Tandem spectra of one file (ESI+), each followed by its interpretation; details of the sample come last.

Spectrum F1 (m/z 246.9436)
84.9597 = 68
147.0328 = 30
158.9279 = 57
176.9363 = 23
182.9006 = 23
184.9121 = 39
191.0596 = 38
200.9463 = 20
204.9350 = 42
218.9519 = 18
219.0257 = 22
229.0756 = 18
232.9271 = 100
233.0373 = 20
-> Likely inorganic or metal-containing ion. This scan alone may not settle the call. Estimated probability 0.78. RT 8.4 min.

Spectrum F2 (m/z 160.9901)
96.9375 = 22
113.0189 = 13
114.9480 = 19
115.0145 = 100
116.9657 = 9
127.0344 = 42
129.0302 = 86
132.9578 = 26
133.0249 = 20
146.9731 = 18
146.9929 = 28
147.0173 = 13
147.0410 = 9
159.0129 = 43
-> Likely magnesium adduct ion: MgC7H5OS+. Estimated probability 0.63. RT 8.4 min.

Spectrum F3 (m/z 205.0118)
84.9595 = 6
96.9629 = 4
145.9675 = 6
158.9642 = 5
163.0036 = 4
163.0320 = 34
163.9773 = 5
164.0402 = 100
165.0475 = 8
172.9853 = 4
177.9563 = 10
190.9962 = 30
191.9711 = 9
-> Likely inorganic or metal-containing ion. This scan alone may not settle the call. Estimated probability 0.78. RT 8.4 min.

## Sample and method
Study organism: Mus musculus
Instrument: Q Exactive HF
Data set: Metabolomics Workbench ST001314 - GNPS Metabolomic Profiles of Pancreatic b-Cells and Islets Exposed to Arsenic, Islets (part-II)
